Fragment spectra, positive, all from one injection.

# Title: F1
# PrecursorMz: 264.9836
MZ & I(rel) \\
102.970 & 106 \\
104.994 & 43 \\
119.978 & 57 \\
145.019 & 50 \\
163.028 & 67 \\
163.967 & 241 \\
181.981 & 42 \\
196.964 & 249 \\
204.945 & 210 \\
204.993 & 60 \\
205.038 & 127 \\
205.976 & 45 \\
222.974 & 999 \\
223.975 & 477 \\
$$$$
Reads as inorganic or metal-containing ion. RT = 724 s

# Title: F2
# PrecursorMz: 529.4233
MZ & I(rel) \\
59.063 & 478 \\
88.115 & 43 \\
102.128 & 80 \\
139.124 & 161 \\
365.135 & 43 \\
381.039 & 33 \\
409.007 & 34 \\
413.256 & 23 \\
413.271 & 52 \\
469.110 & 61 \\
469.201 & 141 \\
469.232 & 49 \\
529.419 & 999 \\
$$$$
Fragments with one fitting formula: 139.124 C8H15N2+, 102.128 C6H16N+. RT = 810 s

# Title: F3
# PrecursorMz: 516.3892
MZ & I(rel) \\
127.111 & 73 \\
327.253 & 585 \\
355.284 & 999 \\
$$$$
Ranked ion formulas (unconfirmed): C28H54NO7+, score 0.84. If C28H54NO7+: peaks explained: 355.284 C21H39O4+, 327.253 C19H35O4+, 127.111 C8H15O+. RT = 957 s

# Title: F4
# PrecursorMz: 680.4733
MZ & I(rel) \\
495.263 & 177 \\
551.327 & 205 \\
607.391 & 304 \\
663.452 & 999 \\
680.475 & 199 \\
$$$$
Ranked ion formulas (unconfirmed): C35H70NO9S+, score 0.26. RT = 928 s

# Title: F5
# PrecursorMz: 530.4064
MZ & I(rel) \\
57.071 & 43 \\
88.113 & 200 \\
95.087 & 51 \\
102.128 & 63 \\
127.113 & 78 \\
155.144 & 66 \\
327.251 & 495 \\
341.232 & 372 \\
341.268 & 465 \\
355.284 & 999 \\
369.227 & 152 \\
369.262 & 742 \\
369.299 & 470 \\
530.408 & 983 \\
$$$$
Fragments with one fitting formula: 102.128 C6H16N+, 88.113 C5H14N+. RT = 715 s

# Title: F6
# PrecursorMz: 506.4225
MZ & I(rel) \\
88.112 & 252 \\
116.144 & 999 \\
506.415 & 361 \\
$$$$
Fragments with one fitting formula: 116.144 C7H18N+, 88.112 C5H14N+. Ranked ion formulas (unconfirmed): C28H60NO4S+, score 0.36. RT = 1036 s

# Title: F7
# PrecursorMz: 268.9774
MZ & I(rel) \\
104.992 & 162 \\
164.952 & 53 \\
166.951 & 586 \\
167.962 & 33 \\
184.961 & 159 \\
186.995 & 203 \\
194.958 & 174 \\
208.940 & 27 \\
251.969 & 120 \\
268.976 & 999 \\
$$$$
Reads as inorganic or metal-containing ion. RT = 912 s

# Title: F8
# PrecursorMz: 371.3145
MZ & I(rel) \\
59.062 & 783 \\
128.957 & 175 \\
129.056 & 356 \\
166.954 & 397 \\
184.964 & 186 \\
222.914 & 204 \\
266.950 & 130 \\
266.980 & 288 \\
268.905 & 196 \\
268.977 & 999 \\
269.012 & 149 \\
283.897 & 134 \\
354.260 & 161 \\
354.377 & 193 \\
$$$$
Unassigned. RT = 1073 s

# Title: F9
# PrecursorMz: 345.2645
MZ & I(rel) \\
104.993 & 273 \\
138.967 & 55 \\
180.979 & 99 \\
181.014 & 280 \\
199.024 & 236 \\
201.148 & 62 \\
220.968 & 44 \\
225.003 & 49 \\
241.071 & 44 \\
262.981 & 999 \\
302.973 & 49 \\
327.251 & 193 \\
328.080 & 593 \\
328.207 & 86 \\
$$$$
Best ion formula, uncertain: C19H37O5+. Much of the strong signal is not assigned to this ion. RT = 755 s

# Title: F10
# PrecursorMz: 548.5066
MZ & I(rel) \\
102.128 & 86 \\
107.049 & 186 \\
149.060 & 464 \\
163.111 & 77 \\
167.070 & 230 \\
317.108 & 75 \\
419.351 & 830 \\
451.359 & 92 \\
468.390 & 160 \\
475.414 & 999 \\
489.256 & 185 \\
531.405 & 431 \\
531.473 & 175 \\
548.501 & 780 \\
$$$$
[M+NH4]+ of C35H62O3; probably Irganox 1076, CCCCCCCCCCCCCCCCCCOC(=O)CCc1cc(C(C)(C)C)c(O)c(C(C)(C)C)c1 or a near isomer. Class: Fatty Acyls. RT = 791 s.
Candidates for C35H62O3 [M+NH4]+, with the chance of each: Irganox 1076, CCCCCCCCCCCCCCCCCCOC(=O)CCc1cc(C(C)(C)C)c(O)c(C(C)(C)C)c1: 0.39 | none of these: 0.61
Peak formulas, by exact mass: m/z 548.501 precursor | m/z 475.414 C31H55O3+ | m/z 419.351 C27H47O3+ | m/z 167.070 C9H11O3+ | m/z 163.111 C11H15O+ | m/z 149.060 C9H9O2+ | m/z 107.049 C7H7O+

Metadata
Run type: pooled QC
Method: positive mode
Data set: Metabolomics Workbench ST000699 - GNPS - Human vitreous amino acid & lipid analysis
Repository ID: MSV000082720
